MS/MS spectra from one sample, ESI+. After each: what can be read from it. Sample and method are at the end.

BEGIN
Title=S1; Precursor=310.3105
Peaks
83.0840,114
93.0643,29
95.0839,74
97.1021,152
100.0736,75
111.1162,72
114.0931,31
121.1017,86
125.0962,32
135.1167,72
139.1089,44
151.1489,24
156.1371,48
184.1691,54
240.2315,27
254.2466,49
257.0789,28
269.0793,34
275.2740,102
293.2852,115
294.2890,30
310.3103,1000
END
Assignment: Likely the lipid FA 20:1 amide (C20H39NO, [M+H]+). Retention 10.3 min.

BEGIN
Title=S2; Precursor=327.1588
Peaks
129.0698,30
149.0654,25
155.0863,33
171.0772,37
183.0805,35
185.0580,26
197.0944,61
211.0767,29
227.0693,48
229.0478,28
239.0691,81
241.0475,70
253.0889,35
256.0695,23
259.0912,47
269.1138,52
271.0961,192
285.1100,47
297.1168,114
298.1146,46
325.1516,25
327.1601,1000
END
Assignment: Ion formula C20H23O4+; adduct and structure open. This scan alone may not settle the call. Retention 10.3 min.

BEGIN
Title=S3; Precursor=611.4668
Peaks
91.0530,74
93.0692,67 C7H9+
95.0845,93
117.0706,60 C9H9+
119.0845,89 C9H11+
121.1007,137 C9H13+
133.1015,104 C10H13+
135.1168,82 C10H15+
145.1015,91 C11H13+
147.1159,104 C11H15+
157.0990,67
161.1327,172 C12H17+
173.1340,89
175.1483,62 C13H19+
241.1933,81
259.2046,298 C18H27O+
333.2447,263
335.2587,357 C21H35O3+
336.2599,84
519.4255,60
593.4523,162
611.4647,1000 precursor
END
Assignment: Best ion formula, uncertain: C39H63O5+. Retention 10.3 min.

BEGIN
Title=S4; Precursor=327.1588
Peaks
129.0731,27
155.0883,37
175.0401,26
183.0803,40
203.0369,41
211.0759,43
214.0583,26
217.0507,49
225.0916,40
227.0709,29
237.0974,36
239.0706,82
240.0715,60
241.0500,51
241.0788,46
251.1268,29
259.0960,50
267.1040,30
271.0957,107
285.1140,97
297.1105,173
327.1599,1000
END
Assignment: C20H23O4+; most likely C20H22O4 as [M+H]+. No structure assigned. Retention 10.4 min.

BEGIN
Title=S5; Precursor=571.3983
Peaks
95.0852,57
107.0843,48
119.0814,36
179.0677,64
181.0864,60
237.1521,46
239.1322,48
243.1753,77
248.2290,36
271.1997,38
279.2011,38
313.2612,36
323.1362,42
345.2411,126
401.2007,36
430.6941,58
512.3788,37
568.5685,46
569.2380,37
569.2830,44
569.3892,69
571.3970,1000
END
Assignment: Small ions: 119.0814 C4H11N2O2+, 95.0852 C7H11+. Retention 10.4 min.

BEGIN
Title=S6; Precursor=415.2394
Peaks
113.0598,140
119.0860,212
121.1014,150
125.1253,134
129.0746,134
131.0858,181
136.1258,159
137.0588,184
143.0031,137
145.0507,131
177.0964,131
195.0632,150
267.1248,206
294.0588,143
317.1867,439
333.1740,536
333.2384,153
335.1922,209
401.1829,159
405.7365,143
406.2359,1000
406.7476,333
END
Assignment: Small ions: 145.0507 C7H5N4+, 131.0858 C10H11+, 121.1014 C9H13+, 119.0860 C9H11+, 113.0598 C6H9O2+. Retention 10.4 min.

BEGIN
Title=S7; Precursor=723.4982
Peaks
81.0700,35
95.0836,53
107.0848,46 C8H11+
119.0855,73 C9H11+
121.1017,45 C9H13+
133.0999,69
141.0727,32
149.0010,55
149.1327,42 C11H17+
183.0407,57 C5H12O5P+
207.1404,36
335.2628,38
339.2832,45
545.4252,80
596.4681,35
597.4899,1000 C39H65O4+ (loss of C2H7O4P)
598.4906,443
599.5013,312 C39H67O4+ (loss of C2H5O4P)
720.1770,43
721.3530,45
721.4741,322
723.4979,56 precursor
END
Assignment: C41H72O8P+; most likely C41H71O8P as [M+H]+. No structure assigned. Likely class: Glycerophospholipids. Confidence 0.87. Retention 10.4 min.
Chance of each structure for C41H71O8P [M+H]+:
- CCC=CCC=CCC=CCCCCCCCC(=O)OC(COC(=O)CCCCCCCC=CCC=CCCCCC)COP(=O)(O)OCC: 0.30
- not listed: 0.70

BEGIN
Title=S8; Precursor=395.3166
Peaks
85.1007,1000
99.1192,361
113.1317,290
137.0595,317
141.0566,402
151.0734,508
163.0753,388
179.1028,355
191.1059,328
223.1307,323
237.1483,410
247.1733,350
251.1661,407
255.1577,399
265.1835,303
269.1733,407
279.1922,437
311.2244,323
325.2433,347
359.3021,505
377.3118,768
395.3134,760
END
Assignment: Best ion formula, uncertain: C24H43O4+. This scan alone may not settle the call. Retention 10.4 min.

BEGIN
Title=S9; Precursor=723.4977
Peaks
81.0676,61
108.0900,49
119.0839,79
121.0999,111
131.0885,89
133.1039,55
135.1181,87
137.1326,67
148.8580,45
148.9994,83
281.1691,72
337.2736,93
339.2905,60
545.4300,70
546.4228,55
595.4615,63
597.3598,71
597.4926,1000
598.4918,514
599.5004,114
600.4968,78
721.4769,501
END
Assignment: Best ion formula, uncertain: C41H72O8P+. This scan alone may not settle the call. Retention 10.4 min.

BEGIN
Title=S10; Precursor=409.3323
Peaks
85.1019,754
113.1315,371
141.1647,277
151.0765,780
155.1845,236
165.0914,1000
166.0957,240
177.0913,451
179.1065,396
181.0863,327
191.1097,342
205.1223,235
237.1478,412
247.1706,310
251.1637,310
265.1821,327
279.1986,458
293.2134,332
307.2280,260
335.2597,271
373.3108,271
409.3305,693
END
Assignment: Best ion formula, uncertain: C25H45O4+. This scan alone may not settle the call. Retention 10.4 min.

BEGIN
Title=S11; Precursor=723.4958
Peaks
79.0526,67
81.0704,86 C6H9+
93.0695,52 C7H9+
109.1006,57 C8H13+
119.0844,92
121.1015,153 C9H13+
135.1156,60
148.9974,157
163.1487,61 C12H19+
183.0414,132 C5H12O5P+
193.1598,50
245.2203,54
337.2766,54
338.2753,53
466.2325,52
595.4782,95
597.4883,1000 C39H65O4+ (loss of C2H7O4P)
598.4894,300
599.4997,226
600.5125,88
601.5112,60
721.4795,335
END
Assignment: C41H72O8P+; most likely C41H71O8P as [M+H]+. No structure assigned. Likely class: Glycerophospholipids. Confidence 0.87. Retention 10.4 min.
Chance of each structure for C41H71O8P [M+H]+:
- CCC=CCC=CCC=CCCCCCCCC(=O)OC(COC(=O)CCCCCCCC=CCC=CCCCCC)COP(=O)(O)OCC: 0.30
- not listed: 0.70

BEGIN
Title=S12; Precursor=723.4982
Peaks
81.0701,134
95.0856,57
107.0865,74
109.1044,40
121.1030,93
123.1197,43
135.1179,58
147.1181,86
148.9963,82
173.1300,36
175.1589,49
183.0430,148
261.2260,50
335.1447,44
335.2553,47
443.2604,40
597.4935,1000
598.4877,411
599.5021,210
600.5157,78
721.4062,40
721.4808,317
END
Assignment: Ion formula C41H72O8P+; adduct and structure open. This scan alone may not settle the call. Retention 10.4 min.

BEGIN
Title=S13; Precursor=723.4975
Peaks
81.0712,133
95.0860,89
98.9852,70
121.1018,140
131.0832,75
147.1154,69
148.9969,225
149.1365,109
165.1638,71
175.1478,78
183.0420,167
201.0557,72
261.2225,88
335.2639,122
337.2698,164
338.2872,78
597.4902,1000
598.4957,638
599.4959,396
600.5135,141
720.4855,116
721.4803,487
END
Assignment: C41H72O8P+; most likely C41H71O8P as [M+H]+. No structure assigned. Retention 10.5 min.

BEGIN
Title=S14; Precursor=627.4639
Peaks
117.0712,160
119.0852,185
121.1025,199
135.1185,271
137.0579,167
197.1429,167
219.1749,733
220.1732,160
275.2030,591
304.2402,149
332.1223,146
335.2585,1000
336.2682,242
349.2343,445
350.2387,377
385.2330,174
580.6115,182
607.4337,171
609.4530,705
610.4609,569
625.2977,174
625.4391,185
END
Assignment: Best ion formula, uncertain: C39H63O6+. This scan alone may not settle the call. Retention 10.5 min.

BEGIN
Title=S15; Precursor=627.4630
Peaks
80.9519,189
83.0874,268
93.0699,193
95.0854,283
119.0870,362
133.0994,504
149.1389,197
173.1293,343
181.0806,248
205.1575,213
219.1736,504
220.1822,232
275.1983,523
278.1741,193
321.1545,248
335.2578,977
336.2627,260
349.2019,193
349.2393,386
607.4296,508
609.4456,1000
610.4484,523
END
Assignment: Best ion formula, uncertain: C39H63O6+. This scan alone may not settle the call. Retention 10.5 min.

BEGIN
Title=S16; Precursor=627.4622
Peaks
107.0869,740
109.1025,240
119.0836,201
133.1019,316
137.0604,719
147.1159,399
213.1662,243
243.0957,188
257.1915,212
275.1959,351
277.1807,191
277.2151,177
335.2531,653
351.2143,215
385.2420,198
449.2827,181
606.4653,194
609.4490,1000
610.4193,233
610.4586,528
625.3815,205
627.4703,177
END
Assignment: Ion formula C39H63O6+; adduct and structure open. Retention 10.5 min.

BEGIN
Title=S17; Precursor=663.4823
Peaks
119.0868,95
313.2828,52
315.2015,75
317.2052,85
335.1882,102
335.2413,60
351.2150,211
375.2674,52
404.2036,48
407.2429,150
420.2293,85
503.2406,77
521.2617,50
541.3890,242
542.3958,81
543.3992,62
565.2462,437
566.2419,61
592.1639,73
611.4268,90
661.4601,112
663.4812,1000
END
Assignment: Best ion formula, uncertain: C37H68NaO8+. This scan alone may not settle the call. Retention 10.5 min.

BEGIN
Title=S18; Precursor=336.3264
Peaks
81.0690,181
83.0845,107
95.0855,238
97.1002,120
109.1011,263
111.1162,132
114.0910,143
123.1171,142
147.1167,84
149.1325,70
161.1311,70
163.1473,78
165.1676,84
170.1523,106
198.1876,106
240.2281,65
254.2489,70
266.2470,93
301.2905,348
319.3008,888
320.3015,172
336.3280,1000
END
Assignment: Neutral losses: NH3 to 319.3008. Small ions: 149.1325 C11H17+, 123.1171 C9H15+, 114.0910 C6H12NO+, 111.1162 C8H15+, 109.1011 C8H13+, 95.0855 C7H11+. Retention 10.5 min.

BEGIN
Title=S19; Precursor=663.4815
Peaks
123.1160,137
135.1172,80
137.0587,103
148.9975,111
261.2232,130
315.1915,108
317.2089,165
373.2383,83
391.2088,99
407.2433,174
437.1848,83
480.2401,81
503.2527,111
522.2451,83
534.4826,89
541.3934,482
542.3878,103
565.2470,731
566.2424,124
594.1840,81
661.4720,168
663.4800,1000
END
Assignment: Best ion formula, uncertain: C37H68NaO8+. This scan alone may not settle the call. Retention 10.6 min.

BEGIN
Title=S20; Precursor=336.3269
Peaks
81.0704,98 C6H9+
83.0850,151 C6H11+
95.0851,176 C7H11+
97.1012,69 C7H13+
100.0733,76
109.1003,141 C8H13+
121.1029,84
123.1158,128 C9H15+
125.1326,70 C9H17+
128.1070,119 C7H14NO+
142.1236,67
151.1474,62 C11H19+ (loss of C11H23NO)
161.1318,69 C12H17+ (loss of C10H25NO)
198.1871,76
207.2108,75 C15H27+ (loss of C7H15NO)
212.2026,87
240.2312,83 C15H30NO+ (loss of C7H12)
252.2348,63
301.2890,237 C22H37+ (loss of H2O + NH3)
319.3001,1000 C22H39O+ (loss of NH3)
320.3019,170
336.3261,768 precursor
END
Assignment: A weak lead: FA 22:2 amide, C22H41NO, [M+H]+. Confidence 0.60. Retention 10.6 min.

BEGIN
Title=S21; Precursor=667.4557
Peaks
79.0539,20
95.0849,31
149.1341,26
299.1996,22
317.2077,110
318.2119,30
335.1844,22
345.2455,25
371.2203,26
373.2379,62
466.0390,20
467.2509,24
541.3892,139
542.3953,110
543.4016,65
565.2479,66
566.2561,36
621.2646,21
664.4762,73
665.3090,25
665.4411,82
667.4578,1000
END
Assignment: Best ion formula, uncertain: C39H64NaO7+. This scan alone may not settle the call. Retention 10.6 min.

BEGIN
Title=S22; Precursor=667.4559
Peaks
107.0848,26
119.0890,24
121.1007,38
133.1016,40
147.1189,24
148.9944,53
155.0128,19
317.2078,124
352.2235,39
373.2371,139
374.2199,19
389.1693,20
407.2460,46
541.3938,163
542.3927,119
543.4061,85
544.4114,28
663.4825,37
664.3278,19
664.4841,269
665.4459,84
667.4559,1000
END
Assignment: Best ion formula, uncertain: C39H64NaO7+. This scan alone may not settle the call. Retention 10.6 min.

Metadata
Source: Citrus sinensis
Mass spectrometer: maXis 4G
Preparation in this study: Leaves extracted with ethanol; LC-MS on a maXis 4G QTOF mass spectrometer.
Method: maXis 4G LC-MS
Extract: ethanol
Material: leaf
Title: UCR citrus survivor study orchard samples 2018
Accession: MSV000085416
